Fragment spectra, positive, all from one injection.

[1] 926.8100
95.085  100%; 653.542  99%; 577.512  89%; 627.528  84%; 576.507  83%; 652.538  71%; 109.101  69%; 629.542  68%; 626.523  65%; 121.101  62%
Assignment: Best ion formula, uncertain: C59H106NO6+. Retention 1639 s.

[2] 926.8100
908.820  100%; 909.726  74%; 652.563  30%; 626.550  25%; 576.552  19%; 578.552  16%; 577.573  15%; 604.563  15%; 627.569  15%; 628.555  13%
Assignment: Best ion formula, uncertain: C59H106NO6+. The selected precursor is its M+2 isotope peak. Retention 1639 s.

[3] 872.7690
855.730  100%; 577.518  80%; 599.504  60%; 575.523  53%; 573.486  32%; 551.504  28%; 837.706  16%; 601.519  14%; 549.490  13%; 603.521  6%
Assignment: Ion formula C55H102NO6+; adduct and structure open. Retention 1640 s.
Peak assignments: 549.490 C35H65O4+; 551.504 C35H67O4+; 573.486 C37H65O4+; 575.523 C34H71O6+; 577.518 C37H69O4+; 599.504 C39H67O4+; 601.519 C39H69O4+

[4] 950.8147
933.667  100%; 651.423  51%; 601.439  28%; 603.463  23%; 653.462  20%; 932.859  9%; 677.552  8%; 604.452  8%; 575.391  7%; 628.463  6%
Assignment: Best ion formula, uncertain: C61H108NO6+. Some main peaks are unassigned, so the spectrum may be mixed. Retention 1641 s.

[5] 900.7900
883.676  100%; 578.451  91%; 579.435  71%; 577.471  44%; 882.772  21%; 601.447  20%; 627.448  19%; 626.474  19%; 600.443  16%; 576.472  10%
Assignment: Best ion formula, uncertain: C57H104NO6+. The selected precursor is its M+2 isotope peak. Retention 1643 s.

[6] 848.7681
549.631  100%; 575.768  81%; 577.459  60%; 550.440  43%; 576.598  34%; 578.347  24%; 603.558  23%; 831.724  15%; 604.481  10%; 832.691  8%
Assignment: Best ion formula, uncertain: C53H102NO6+. Retention 1644 s.

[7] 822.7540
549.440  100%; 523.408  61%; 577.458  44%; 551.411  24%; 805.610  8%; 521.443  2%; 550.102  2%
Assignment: Best ion formula, uncertain: C51H100NO6+. This scan alone may not settle the call. Some main peaks are unassigned, so the spectrum may be mixed. Retention 1646 s.

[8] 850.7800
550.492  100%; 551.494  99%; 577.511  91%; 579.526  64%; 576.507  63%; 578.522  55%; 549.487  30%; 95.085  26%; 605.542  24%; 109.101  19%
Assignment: Low-mass fragments fit 109.101 C8H13+, 95.085 C7H11+. Retention 1646 s.

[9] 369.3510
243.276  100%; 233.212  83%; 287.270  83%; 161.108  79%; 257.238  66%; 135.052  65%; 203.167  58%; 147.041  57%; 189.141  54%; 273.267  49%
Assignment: Ion formula C27H45+; adduct and structure open. This scan alone may not settle the call. Some main peaks are unassigned, so the spectrum may be mixed. Retention 1646 s.

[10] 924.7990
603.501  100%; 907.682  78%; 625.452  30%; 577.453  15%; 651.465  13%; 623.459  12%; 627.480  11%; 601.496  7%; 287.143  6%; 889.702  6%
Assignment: Ion formula C59H106NO6+; adduct and structure open. This scan alone may not settle the call. Some main peaks are unassigned, so the spectrum may be mixed. Retention 1648 s.

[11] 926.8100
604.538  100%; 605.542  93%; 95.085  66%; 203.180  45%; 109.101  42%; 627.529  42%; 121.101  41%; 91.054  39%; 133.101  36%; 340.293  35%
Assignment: Ion formula C59H106NO6+; adduct and structure open. The selected precursor is its M+2 isotope peak. Retention 1648 s.

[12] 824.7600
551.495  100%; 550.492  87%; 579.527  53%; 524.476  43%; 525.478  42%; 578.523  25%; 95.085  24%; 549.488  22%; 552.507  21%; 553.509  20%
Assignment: Ion formula C51H100NO6+; adduct and structure open. The selected precursor is its M+2 isotope peak. Retention 1650 s.

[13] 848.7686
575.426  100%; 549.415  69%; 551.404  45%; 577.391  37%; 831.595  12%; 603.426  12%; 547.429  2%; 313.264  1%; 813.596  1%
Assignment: Ion formula C53H102NO6+; adduct and structure open. This scan alone may not settle the call. Some main peaks are unassigned, so the spectrum may be mixed. Retention 1652 s.

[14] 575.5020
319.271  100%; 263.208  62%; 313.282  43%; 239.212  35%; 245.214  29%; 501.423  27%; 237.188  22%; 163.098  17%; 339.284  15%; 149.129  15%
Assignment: Ion formula C37H67O4+; adduct and structure open. This scan alone may not settle the call. Some main peaks are unassigned, so the spectrum may be mixed. Retention 1652 s.

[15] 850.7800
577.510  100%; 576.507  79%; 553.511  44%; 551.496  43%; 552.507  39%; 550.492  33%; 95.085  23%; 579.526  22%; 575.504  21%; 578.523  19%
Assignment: Best ion formula, uncertain: C53H102NO6+. The selected precursor is its M+2 isotope peak. Retention 1654 s.

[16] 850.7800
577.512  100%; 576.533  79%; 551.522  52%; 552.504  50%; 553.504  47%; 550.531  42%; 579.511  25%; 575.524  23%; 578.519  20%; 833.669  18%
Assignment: Best ion formula, uncertain: C53H102NO6+. The selected precursor is its M+2 isotope peak. Retention 1654 s.

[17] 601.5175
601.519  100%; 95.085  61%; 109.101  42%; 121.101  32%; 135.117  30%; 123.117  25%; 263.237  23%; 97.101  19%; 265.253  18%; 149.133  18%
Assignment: C39H69O4+; most likely C39H70O5 as [M+H-H2O]+. No structure assigned. Retention 1654 s.
Peak assignments: 95.085 C7H11+; 97.101 C7H13+; 109.101 C8H13+; 121.101 C9H13+; 123.117 C9H15+; 135.117 C10H15+; 149.133 C11H17+; 263.237 C18H31O+; 265.253 C18H33O+; 601.519 precursor

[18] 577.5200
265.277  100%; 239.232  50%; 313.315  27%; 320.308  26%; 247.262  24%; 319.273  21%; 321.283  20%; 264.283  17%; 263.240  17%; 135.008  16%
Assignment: Ion formula C37H69O4+; adduct and structure open. This scan alone may not settle the call. Some main peaks are unassigned, so the spectrum may be mixed. Retention 1654 s.

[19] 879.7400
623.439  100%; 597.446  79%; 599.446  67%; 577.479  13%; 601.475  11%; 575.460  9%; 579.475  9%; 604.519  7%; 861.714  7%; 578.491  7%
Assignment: Ion formula C55H100NaO6+; adduct and structure open. This scan alone may not settle the call. Retention 1656 s.

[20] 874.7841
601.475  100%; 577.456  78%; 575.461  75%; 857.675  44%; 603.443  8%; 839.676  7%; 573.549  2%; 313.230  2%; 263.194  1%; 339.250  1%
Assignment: Best ion formula, uncertain: C55H104NO6+. This scan alone may not settle the call. Some main peaks are unassigned, so the spectrum may be mixed. Retention 1658 s.

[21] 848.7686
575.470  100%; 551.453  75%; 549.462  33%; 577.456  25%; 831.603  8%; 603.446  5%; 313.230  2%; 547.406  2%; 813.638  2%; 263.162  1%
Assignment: Ion formula C53H102NO6+; adduct and structure open. This scan alone may not settle the call. Some main peaks are unassigned, so the spectrum may be mixed. Retention 1660 s.

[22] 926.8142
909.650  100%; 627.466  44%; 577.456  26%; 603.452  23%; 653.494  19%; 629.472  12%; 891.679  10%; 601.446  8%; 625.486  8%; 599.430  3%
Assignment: Ion formula C59H108NO6+; adduct and structure open. This scan alone may not settle the call. Some main peaks are unassigned, so the spectrum may be mixed. Retention 1661 s.

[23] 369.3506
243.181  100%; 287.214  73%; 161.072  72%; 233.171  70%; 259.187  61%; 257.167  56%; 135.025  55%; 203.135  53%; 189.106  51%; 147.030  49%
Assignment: Ion formula C27H45+; adduct and structure open. This scan alone may not settle the call. Some main peaks are unassigned, so the spectrum may be mixed. Retention 1661 s.

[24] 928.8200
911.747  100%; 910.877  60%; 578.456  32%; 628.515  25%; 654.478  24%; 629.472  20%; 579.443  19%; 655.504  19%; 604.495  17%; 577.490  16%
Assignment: Best ion formula, uncertain: C59H108NO6+. The selected precursor is its M+2 isotope peak. Retention 1665 s.

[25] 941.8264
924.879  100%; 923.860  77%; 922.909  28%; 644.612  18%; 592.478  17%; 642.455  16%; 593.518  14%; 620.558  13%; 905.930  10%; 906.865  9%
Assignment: Ion formula C59H109N2O6+; adduct and structure open. Another ion of the same compound would help confirm this. Retention 1666 s.

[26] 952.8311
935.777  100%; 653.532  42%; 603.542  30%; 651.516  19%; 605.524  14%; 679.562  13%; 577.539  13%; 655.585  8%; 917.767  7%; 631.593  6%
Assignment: Ion formula C61H110NO6+; adduct and structure open. This scan alone may not settle the call. Retention 1668 s.

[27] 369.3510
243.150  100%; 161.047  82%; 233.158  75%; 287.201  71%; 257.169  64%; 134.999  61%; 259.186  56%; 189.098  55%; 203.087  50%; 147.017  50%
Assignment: Ion formula C27H45+; adduct and structure open. This scan alone may not settle the call. Some main peaks are unassigned, so the spectrum may be mixed. Retention 1669 s.

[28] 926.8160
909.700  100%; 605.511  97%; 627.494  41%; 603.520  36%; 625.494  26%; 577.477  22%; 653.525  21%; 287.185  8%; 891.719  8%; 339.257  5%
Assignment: Best ion formula, uncertain: C59H108NO6+. Retention 1669 s.

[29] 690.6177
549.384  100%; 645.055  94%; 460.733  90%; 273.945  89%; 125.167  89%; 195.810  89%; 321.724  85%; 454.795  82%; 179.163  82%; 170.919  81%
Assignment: Best ion formula, uncertain: C47H80NO2+. This scan alone may not settle the call. Retention 1670 s.

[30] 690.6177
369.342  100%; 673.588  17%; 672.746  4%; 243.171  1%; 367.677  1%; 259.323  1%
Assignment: Best ion formula, uncertain: C47H80NO2+. Retention 1670 s.

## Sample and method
Instrument: LTQ Velos ETD
Preparation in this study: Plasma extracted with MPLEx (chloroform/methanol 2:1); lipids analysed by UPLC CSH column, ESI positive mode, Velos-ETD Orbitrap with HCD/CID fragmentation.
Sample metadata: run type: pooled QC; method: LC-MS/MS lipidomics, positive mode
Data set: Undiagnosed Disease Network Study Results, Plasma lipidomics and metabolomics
